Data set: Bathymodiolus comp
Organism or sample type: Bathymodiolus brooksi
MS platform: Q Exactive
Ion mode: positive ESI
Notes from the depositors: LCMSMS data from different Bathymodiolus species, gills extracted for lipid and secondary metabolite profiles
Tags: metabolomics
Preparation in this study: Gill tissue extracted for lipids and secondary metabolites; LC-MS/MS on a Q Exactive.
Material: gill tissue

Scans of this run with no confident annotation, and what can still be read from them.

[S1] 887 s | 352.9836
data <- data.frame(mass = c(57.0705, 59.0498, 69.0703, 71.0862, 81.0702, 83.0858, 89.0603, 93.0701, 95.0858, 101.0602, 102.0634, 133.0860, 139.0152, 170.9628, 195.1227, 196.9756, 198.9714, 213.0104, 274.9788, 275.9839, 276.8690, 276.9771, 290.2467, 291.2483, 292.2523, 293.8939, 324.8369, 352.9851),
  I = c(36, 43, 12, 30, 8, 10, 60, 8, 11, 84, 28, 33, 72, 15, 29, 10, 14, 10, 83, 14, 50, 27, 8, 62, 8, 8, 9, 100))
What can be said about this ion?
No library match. No confident formula. Small ions: 133.0860 C6H13O3+, 101.0602 C5H9O2+, 95.0858 C7H11+, 93.0701 C7H9+, 89.0603 C4H9O2+, 83.0858 C6H11+, 81.0702 C6H9+, 71.0862 C5H11+, 69.0703 C5H9+, 59.0498 C3H7O+, 57.0705 C4H9+. Possible markers: 133.0860 (polyethylene glycol unit), 89.0603 (polyethylene glycol unit).

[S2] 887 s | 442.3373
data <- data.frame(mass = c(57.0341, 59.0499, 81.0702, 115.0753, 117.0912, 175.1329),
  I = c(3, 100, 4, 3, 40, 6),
  ann = c(NA, "C3H7O+", NA, NA, "C6H13O2+", "C9H19O3+"))
Which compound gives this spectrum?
[M+NH4]+ of C21H44O8, probably PPG (7), CC(O)COC(C)COC(C)COC(C)COC(C)COC(C)COC(C)CO. Class: Organooxygen compounds.
Chance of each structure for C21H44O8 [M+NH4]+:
  PPG (7), CC(O)COC(C)COC(C)COC(C)COC(C)COC(C)COC(C)CO, p=83%
  CC(O)COCC(C)OCC(C)OCC(C)OCC(C)OCC(C)OCC(C)O, p=3%
  something else, p=14%

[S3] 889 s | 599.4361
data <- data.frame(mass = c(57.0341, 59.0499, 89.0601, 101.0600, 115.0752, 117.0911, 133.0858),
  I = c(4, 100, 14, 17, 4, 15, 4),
  ann = c(NA, "C3H7O+", "C4H9O2+", "C5H9O2+", NA, "C6H13O2+", NA))
Which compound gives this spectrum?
Tentatively CC(O)COC(C)COC(C)COC(C)COC(C)COCC(C)OCC(C)OCC(C)OCC(C)OCC(C)O or a related isomer (C30H62O11, [M+H]+). Class: Organooxygen compounds.
Chance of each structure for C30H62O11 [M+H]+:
  PPG (10), CC(O)COC(C)COC(C)COC(C)COC(C)COC(C)COC(C)COC(C)COC(C)COC(C)CO, p=30%
  CC(O)COC(C)COC(C)COC(C)COC(C)COCC(C)OCC(C)OCC(C)OCC(C)OCC(C)O, p=13%
  something else, p=57%

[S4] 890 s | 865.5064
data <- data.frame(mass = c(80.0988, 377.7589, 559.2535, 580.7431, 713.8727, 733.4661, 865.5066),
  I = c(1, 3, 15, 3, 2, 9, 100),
  ann = c(NA, NA, NA, NA, NA, "C43H66NaO8+", "precursor"))
Identity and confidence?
Ion formula probably C48H74NaO12+.

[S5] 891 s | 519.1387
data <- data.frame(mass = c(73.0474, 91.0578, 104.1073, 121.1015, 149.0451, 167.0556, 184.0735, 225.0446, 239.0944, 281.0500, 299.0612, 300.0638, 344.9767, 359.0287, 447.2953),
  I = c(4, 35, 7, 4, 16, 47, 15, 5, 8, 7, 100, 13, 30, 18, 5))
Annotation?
Reads as siloxane background ion.

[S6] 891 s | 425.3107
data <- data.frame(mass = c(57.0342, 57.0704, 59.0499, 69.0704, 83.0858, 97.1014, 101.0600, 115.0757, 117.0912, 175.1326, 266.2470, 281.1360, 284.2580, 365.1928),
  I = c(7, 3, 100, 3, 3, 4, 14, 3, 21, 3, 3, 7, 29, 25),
  ann = c("C3H5O+", NA, "C3H7O+", NA, NA, "C7H13+", "C5H9O2+", NA, "C6H13O2+", NA, NA, NA, NA, NA))
Best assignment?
Likely PPG (7), CC(O)COC(C)COC(C)COC(C)COC(C)COC(C)COC(C)CO or a close isomer (C21H44O8, [M+H]+). Class: Organooxygen compounds.
Chance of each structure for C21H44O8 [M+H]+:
  PPG (7), CC(O)COC(C)COC(C)COC(C)COC(C)COC(C)COC(C)CO, p=49%
  OCCCOCCCOCCCOCCCOCCCOCCCOCCCO, p=3%
  something else, p=48%

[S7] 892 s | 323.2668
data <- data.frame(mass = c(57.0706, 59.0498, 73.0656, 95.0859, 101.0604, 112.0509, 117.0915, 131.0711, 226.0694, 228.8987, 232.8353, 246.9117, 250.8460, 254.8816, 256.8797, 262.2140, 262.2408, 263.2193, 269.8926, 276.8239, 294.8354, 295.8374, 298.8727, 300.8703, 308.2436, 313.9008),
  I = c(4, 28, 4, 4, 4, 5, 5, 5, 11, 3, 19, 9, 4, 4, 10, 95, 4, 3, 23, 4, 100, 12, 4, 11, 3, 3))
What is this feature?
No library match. No confident formula. Small ions: 112.0509 C4H6N3O+, 59.0498 C3H7O+.

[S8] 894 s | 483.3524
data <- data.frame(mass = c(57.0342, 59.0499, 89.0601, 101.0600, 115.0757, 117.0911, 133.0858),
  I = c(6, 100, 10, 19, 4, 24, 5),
  ann = c("C3H5O+", "C3H7O+", "C4H9O2+", "C5H9O2+", "C6H11O2+", "C6H13O2+", "C6H13O3+"))
Identity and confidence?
Tentatively PPG (8), CC(O)COC(C)COC(C)COC(C)COC(C)COC(C)COC(C)COC(C)CO (C24H50O9, [M+H]+). Class: Organooxygen compounds.
Chance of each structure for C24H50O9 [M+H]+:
  PPG (8), CC(O)COC(C)COC(C)COC(C)COC(C)COC(C)COC(C)COC(C)CO, p=58%
  something else, p=42%

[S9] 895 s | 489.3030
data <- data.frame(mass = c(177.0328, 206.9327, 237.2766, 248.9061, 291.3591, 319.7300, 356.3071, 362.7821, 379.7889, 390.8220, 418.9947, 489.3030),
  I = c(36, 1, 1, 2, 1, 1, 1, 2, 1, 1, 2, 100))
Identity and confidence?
Composition C23H46NaO9+; not identified further. Another ion of the same compound would help confirm this.

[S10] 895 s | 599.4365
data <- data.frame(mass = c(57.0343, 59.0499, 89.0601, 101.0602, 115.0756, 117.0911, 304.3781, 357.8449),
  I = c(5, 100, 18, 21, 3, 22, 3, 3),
  ann = c("C3H5O+", "C3H7O+", "C4H9O2+", "C5H9O2+", NA, "C6H13O2+", NA, NA))
What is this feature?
Tentatively CC(O)COC(C)COC(C)COC(C)COC(C)COCC(C)OCC(C)OCC(C)OCC(C)OCC(C)O or a related isomer (C30H62O11, [M+H]+). Class: Organooxygen compounds.
Chance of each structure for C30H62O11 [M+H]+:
  PPG (10), CC(O)COC(C)COC(C)COC(C)COC(C)COC(C)COC(C)COC(C)COC(C)COC(C)CO, p=30%
  CC(O)COC(C)COC(C)COC(C)COC(C)COCC(C)OCC(C)OCC(C)OCC(C)OCC(C)O, p=13%
  something else, p=57%

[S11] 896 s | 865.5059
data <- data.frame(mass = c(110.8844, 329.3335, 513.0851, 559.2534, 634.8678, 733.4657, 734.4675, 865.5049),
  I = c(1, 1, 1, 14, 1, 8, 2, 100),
  ann = c(NA, NA, NA, NA, NA, "C43H66NaO8+", NA, "precursor"))
Identity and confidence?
Ion formula probably C48H74NaO12+.

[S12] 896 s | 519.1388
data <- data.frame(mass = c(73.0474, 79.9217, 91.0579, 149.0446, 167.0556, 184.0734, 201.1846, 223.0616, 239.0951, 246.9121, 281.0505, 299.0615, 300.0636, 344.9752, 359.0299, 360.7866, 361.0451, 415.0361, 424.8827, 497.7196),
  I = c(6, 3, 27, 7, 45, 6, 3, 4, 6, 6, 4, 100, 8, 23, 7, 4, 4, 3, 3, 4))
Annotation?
Reads as siloxane background ion.

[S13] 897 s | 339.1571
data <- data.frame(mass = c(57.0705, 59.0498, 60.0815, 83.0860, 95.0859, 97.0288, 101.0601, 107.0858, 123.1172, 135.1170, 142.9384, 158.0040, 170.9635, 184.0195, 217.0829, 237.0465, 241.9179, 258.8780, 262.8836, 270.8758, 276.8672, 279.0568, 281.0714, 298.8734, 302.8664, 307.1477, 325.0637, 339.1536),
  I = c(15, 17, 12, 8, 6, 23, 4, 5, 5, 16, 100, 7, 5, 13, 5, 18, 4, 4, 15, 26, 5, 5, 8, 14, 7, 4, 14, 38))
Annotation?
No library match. No confident formula. Small ions: 135.1170 C10H15+, 97.0288 C5H5O2+, 95.0859 C7H11+, 83.0860 C6H11+, 60.0815 C3H10N+, 59.0498 C3H7O+, 57.0705 C4H9+.

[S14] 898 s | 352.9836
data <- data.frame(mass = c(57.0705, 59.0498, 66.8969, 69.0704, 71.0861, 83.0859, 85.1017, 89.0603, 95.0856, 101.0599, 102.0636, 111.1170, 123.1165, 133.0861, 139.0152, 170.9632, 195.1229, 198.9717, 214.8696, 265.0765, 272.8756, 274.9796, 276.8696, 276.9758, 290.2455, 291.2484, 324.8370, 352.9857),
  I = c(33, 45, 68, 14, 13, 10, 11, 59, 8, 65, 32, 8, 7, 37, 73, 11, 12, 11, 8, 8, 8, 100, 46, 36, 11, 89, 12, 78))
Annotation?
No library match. No confident formula. Small ions: 133.0861 C6H13O3+, 111.1170 C8H15+, 101.0599 C5H9O2+, 95.0856 C7H11+, 89.0603 C4H9O2+, 85.1017 C6H13+, 83.0859 C6H11+, 71.0861 C5H11+, 69.0704 C5H9+, 59.0498 C3H7O+, 57.0705 C4H9+. Possible markers: 133.0861 (polyethylene glycol unit), 89.0603 (polyethylene glycol unit).

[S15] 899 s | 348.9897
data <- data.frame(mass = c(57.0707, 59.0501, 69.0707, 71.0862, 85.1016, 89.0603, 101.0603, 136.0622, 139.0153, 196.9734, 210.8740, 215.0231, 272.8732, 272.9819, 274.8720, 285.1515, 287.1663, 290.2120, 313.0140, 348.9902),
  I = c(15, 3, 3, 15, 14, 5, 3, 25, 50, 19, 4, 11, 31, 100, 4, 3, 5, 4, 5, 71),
  ann = c("C4H9+", NA, NA, "C5H11+", "C6H13+", NA, NA, NA, NA, NA, NA, "C6H13ClO4P+", NA, "C6H13Cl2NaO4P+ (C3H5Cl lost)", NA, NA, NA, NA, "C9H17Cl2NaO4P+ (HCl lost)", "precursor"))
What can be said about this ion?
Likely Tris(1-chloro-2-propyl)phosphate, CC(CCl)OP(=O)(OC(C)CCl)OC(C)CCl or a close isomer (C9H18Cl3O4P, [M+Na]+). Class: Organic phosphoric acids and derivatives.
Chance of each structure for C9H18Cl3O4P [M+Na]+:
  Tris(1-chloro-2-propyl)phosphate, CC(CCl)OP(=O)(OC(C)CCl)OC(C)CCl, p=47%
  Tris(3-chloropropyl) phosphate, O=P(OCCCCl)(OCCCCl)OCCCCl, p=9%
  Tris(2-chloropropyl) phosphate, CC(Cl)COP(=O)(OCC(C)Cl)OCC(C)Cl, p=6%
  bis(1-chloropropan-2-yl) 2-chloropropyl phosphate, CC(Cl)COP(=O)(OC(C)CCl)OC(C)CCl, p=5%
  something else, p=33%

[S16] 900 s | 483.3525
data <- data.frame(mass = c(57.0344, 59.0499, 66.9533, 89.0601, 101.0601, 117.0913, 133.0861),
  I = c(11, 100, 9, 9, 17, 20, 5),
  ann = c("C3H5O+", "C3H7O+", NA, "C4H9O2+", "C5H9O2+", "C6H13O2+", "C6H13O3+"))
Identity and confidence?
Tentatively PPG (8), CC(O)COC(C)COC(C)COC(C)COC(C)COC(C)COC(C)COC(C)CO (C24H50O9, [M+H]+). Class: Organooxygen compounds.
Chance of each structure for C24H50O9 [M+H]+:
  PPG (8), CC(O)COC(C)COC(C)COC(C)COC(C)COC(C)COC(C)COC(C)CO, p=58%
  something else, p=42%

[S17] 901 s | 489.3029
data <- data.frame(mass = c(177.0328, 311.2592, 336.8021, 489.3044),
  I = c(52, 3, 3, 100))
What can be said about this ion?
Composition C23H46NaO9+; not identified further. Another ion of the same compound would help confirm this.

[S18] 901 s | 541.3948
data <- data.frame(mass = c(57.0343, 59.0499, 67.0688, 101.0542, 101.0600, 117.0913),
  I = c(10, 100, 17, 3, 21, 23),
  ann = c("C3H5O+", "C3H7O+", NA, NA, "C5H9O2+", "C6H13O2+"))
What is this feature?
[M+H]+ of C27H56O10, probably PPG (9), CC(O)COC(C)COC(C)COC(C)COC(C)COC(C)COC(C)COC(C)COC(C)CO. Class: Organooxygen compounds.
Chance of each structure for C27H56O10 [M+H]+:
  PPG (9), CC(O)COC(C)COC(C)COC(C)COC(C)COC(C)COC(C)COC(C)COC(C)CO, p=70%
  something else, p=30%

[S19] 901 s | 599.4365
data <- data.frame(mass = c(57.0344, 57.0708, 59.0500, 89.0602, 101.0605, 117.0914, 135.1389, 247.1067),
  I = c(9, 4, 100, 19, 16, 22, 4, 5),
  ann = c("C3H5O+", "C4H9+", "C3H7O+", "C4H9O2+", "C5H9O2+", "C6H13O2+", NA, NA))
What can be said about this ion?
Tentatively CC(O)COC(C)COC(C)COC(C)COC(C)COCC(C)OCC(C)OCC(C)OCC(C)OCC(C)O or a related isomer (C30H62O11, [M+H]+). Class: Organooxygen compounds.
Chance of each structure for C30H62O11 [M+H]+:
  PPG (10), CC(O)COC(C)COC(C)COC(C)COC(C)COC(C)COC(C)COC(C)COC(C)COC(C)CO, p=30%
  CC(O)COC(C)COC(C)COC(C)COC(C)COCC(C)OCC(C)OCC(C)OCC(C)OCC(C)O, p=13%
  something else, p=57%
